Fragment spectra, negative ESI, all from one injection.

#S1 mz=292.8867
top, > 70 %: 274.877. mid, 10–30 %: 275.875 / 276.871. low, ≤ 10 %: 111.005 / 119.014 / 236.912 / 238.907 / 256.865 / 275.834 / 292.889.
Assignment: Reads as inorganic or metal-containing ion. (p = 0.80). Retention 9.9 min. Collision energy 21.

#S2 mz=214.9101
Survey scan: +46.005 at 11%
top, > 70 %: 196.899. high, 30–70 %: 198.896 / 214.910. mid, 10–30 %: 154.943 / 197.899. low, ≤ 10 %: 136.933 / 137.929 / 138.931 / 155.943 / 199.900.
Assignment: Reads as inorganic or metal-containing ion. (p = 0.80). Retention 10.0 min. Collision energy 15.

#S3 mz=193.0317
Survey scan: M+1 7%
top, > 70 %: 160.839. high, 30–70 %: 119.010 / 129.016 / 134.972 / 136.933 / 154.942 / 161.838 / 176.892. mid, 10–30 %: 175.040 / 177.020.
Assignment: Mass differences fit CH2O2 + H2O to 129.016. No formula scored well. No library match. Retention 10.0 min. Collision energy 13.

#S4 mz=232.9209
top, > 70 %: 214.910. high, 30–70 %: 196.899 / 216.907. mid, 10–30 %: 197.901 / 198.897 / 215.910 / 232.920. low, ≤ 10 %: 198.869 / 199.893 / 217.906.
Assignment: Reads as inorganic or metal-containing ion. (p = 0.80). Retention 10.0 min. Collision energy 16.

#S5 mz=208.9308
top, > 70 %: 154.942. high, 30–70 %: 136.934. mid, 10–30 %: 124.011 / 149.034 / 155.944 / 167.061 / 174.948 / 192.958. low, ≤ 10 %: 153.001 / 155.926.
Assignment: Reads as inorganic or metal-containing ion. (p = 0.80). Retention 10.0 min. Collision energy 14.

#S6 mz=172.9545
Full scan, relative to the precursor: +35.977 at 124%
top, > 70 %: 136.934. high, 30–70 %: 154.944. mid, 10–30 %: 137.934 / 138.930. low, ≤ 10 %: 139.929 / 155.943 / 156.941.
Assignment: Reads as inorganic or metal-containing ion. (p = 0.80). Retention 10.1 min. Collision energy 11.

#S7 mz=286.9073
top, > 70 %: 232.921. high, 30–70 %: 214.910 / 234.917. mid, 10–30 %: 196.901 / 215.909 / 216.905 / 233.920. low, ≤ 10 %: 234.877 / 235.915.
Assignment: Reads as inorganic or metal-containing ion. (p = 0.80). Retention 10.1 min. Collision energy 20.

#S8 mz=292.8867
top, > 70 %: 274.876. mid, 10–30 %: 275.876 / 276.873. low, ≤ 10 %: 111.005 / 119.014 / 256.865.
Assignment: Reads as inorganic or metal-containing ion. (p = 0.80). Retention 10.1 min. Collision energy 21.

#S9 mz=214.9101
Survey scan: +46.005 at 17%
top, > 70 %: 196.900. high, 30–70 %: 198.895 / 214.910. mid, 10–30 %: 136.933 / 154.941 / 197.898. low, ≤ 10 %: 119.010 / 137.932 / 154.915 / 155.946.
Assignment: Reads as inorganic or metal-containing ion. (p = 0.80). Retention 10.1 min. Collision energy 15.

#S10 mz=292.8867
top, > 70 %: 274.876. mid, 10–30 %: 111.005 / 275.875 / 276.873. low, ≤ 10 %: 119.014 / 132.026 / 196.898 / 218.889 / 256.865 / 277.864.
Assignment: Reads as inorganic or metal-containing ion. (p = 0.80). Retention 10.3 min. Collision energy 21.

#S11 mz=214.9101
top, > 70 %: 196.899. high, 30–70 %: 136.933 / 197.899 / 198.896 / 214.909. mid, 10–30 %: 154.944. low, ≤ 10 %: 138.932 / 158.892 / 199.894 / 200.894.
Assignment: Reads as inorganic or metal-containing ion. (p = 0.80). Retention 10.3 min. Collision energy 15.

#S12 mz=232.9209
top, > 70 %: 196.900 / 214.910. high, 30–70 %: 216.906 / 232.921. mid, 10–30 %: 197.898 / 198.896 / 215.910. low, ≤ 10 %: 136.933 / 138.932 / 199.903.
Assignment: Reads as inorganic or metal-containing ion. (p = 0.80). Retention 10.3 min. Collision energy 16.

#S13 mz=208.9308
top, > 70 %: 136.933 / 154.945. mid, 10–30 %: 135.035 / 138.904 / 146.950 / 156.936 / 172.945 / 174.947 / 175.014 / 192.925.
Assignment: Reads as inorganic or metal-containing ion. (p = 0.80). Retention 10.3 min. Collision energy 14.

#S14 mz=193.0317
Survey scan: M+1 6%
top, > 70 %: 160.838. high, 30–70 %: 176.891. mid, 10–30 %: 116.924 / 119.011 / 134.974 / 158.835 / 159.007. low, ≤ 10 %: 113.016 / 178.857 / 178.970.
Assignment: Reads as inorganic or metal-containing ion. A better scan would help confirm this. (p = 0.78). Retention 10.4 min. Collision energy 13.

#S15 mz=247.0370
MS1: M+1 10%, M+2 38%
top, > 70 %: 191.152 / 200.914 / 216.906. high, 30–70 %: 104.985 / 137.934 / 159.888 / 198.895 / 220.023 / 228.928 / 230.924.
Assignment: Ion formula probably C11H8ClN4O-. Some main peaks are unassigned, so the spectrum may be mixed. Retention 10.5 min. Collision energy 17.3.

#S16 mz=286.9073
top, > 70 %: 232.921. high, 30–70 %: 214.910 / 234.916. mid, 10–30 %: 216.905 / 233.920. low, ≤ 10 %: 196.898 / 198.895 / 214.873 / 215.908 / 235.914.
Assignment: Reads as inorganic or metal-containing ion. (p = 0.80). Retention 10.5 min. Collision energy 20.

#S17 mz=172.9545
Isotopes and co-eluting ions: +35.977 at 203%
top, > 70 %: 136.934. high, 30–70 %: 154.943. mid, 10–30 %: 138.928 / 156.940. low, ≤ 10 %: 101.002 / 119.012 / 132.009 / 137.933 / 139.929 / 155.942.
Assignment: Reads as inorganic or metal-containing ion. (p = 0.80). Retention 10.5 min. Collision energy 11.

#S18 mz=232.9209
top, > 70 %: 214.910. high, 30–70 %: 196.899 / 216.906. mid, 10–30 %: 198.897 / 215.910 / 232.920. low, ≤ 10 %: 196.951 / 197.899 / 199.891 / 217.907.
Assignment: Reads as inorganic or metal-containing ion. (p = 0.80). Retention 10.5 min. Collision energy 16.

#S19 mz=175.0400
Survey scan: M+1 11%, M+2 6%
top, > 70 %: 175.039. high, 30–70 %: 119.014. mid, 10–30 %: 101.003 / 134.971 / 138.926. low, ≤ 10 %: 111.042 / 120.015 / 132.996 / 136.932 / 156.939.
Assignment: Ion formula C10H7O3-; adduct and structure open. A better scan would help confirm this. Retention 10.7 min. Collision energy 12.

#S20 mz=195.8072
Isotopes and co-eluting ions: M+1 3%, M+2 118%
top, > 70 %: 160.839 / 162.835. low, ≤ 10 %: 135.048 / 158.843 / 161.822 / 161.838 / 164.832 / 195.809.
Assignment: Reads as inorganic or metal-containing ion. (p = 0.80). Retention 10.8 min. Collision energy 13.2.

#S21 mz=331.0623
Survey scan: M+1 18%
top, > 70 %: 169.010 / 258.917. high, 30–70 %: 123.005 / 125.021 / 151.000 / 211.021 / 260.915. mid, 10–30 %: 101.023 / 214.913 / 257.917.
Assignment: Mass differences fit C6H10O5 to 169.010, C6H12O6 to 151.000. No formula scored well. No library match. Retention 10.9 min. Collision energy 24.

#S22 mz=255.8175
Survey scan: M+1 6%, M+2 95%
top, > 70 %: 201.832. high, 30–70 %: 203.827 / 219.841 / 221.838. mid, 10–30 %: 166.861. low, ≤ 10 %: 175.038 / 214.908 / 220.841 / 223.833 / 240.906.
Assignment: Reads as inorganic or metal-containing ion. (p = 0.80). Retention 11.0 min. Collision energy 18.

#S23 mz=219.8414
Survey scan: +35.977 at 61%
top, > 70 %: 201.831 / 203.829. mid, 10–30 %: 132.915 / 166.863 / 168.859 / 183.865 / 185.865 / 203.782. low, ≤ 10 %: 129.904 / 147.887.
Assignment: Reads as inorganic or metal-containing ion. (p = 0.80). Retention 11.1 min. Collision energy 15.

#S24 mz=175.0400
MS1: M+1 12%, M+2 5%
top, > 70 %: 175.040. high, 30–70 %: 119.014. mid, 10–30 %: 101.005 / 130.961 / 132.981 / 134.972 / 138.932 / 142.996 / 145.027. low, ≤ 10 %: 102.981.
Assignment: No formula scored well. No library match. Retention 11.1 min. Collision energy 12.

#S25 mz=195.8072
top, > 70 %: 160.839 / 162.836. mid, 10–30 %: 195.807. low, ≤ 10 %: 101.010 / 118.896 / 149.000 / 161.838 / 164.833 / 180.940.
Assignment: Reads as inorganic or metal-containing ion. (p = 0.80). Retention 11.2 min. Collision energy 13.2.

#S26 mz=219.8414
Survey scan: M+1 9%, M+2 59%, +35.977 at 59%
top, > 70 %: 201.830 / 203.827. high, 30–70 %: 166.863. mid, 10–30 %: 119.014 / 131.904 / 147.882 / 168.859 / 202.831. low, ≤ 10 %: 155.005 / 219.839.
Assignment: Reads as inorganic or metal-containing ion. (p = 0.80). Retention 11.2 min. Collision energy 15.

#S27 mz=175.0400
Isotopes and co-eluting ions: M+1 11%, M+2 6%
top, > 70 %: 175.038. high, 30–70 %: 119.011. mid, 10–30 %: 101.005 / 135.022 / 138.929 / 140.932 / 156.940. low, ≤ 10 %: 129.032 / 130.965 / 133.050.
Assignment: Ion formula probably C10H7O3-. A better scan would help confirm this. Some main peaks are unassigned, so the spectrum may be mixed. Retention 11.3 min. Collision energy 12.

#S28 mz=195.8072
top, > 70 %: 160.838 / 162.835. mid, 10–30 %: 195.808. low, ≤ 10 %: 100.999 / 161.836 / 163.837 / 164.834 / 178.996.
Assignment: Reads as inorganic or metal-containing ion. (p = 0.80). Retention 11.4 min. Collision energy 13.2.

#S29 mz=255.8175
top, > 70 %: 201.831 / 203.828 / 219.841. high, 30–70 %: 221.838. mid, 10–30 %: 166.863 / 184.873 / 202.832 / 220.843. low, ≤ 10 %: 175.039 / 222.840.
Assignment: Reads as inorganic or metal-containing ion. (p = 0.80). Retention 11.4 min. Collision energy 18.

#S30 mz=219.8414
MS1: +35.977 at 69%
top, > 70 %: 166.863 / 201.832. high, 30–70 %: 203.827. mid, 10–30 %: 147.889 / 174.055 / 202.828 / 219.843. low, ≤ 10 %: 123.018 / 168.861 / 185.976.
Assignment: Reads as inorganic or metal-containing ion. (p = 0.80). Retention 11.4 min. Collision energy 15.

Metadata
Species: Homo sapiens
Mass spectrometer: Agilent 6550 QTOF
Method: HILIC negative mode
Clinical group: unexplained infertility
Material: follicular fluid
Sample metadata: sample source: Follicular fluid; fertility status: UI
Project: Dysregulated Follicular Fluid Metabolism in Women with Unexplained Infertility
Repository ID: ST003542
